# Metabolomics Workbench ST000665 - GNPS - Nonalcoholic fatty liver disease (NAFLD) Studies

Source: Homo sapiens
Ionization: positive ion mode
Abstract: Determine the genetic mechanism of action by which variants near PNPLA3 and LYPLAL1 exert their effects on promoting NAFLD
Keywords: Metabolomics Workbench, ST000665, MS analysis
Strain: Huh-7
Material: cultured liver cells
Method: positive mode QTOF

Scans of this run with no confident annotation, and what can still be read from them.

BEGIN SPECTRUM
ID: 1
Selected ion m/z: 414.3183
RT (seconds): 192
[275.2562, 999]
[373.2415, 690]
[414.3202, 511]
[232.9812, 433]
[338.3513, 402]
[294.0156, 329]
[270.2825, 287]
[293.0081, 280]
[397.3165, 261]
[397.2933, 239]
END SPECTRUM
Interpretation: Mass differences fit NH3 to 397.2933.

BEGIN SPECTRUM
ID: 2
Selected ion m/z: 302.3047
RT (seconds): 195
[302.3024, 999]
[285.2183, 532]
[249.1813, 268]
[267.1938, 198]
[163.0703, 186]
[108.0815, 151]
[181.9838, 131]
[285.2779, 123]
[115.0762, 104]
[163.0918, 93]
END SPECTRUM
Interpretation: Mass differences fit NH3 to 285.2779.

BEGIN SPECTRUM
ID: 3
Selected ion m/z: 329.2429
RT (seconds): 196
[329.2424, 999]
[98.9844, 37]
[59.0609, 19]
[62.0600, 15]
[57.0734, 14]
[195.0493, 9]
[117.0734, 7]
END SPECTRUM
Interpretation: By mass alone: 62.0600 C2H8NO+, 59.0609 C2H7N2+.

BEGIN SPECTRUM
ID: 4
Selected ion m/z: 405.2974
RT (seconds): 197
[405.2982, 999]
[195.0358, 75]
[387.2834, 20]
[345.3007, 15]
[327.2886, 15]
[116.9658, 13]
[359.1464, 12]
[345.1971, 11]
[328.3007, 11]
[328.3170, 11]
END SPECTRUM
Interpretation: The ion is C23H42NaO4+. This ion alone may not settle the call.

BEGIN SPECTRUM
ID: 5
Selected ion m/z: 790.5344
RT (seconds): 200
[790.5372, 999] <C45H77NO8P+ (precursor)>
[446.2425, 396] <C22H39O7P+•>
[309.2101, 128] <C21H27NO+•>
[728.5255, 91]
[772.5454, 82]
[605.5480, 74] <C39H73O4+>
[184.0714, 60]
[383.2409, 47]
[649.5117, 45]
[596.2280, 39]
END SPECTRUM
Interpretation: Ion formula probably C45H77NO8P+.

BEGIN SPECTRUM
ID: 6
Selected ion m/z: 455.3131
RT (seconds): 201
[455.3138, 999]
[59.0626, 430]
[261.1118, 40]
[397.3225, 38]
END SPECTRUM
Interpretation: Ion formula probably C27H44NaO4+. This ion alone may not settle the call.

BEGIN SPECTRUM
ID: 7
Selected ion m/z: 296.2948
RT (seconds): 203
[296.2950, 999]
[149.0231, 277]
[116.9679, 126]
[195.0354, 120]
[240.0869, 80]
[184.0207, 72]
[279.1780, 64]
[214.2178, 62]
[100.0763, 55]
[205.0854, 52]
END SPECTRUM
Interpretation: By mass alone: 100.0763 C5H10NO+.

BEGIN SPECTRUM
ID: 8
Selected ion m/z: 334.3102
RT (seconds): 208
[334.3084, 999] <C22H40NO+ (precursor)>
[317.2865, 620] <C22H37O+>
[81.0705, 129] <C6H9+>
[95.0874, 120]
[67.0551, 117] <C5H7+>
[299.2007, 110]
[293.0008, 95]
[219.1823, 88]
[55.0589, 80]
[289.2859, 79]
END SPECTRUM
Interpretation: Ion formula probably C22H40NO+. A better scan would help confirm this.

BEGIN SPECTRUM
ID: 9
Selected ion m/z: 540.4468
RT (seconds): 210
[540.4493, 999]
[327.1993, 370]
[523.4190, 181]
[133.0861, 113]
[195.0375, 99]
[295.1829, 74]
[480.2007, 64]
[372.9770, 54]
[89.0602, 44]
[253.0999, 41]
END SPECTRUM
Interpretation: C28H62NO8+; most likely C28H58O8 as [M+NH4]+. No structure assigned.

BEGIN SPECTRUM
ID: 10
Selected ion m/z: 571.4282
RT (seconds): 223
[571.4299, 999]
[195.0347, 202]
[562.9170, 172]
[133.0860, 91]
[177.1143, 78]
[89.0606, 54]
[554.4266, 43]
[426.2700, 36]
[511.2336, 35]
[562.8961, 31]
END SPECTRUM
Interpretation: By mass alone: 89.0606 C4H9O2+.

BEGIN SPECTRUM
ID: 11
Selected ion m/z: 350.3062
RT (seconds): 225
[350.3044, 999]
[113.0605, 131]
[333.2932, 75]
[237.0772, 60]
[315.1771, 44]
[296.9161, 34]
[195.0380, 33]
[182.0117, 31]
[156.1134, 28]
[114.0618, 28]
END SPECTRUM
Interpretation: Ion formula probably C22H40NO2+.

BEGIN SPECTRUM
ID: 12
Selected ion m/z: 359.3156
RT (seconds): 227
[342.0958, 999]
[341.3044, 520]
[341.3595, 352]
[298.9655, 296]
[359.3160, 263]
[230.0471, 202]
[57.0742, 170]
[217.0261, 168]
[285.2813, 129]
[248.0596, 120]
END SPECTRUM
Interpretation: Ion formula probably C21H43O4+.

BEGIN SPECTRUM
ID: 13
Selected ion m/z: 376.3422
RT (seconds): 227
[341.3053, 999] <C21H41O3+>
[359.3168, 746] <C21H43O4+>
[267.2721, 258]
[256.9622, 224]
[376.3414, 103] <C21H46NO4+ (precursor)>
[95.0867, 101] <C7H11+>
[285.2786, 89] <C18H37O2+>
[341.2649, 61]
[85.1027, 58]
[71.0861, 45] <C5H11+>
END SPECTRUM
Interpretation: Ion formula probably C21H46NO4+. This ion alone may not settle the call.

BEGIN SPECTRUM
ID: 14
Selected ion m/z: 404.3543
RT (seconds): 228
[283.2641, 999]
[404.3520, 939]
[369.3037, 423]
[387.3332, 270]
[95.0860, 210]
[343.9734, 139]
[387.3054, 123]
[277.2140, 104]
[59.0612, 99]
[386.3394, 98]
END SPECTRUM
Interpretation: Formula candidates: C26H46NO2+ (score 0.11, explains 34%). By mass alone: 95.0860 C7H11+, 59.0612 C2H7N2+.

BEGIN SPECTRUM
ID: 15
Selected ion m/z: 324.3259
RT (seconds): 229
[324.3264, 999] <C21H42NO+ (precursor)>
[242.2479, 562] <C15H32NO+>
[279.0932, 158]
[195.0368, 34]
[113.0597, 25]
[289.1896, 24]
[237.0872, 24]
[224.2384, 23] <C15H30N+>
[251.1859, 23]
END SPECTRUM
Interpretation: Ion formula probably C21H42NO+.
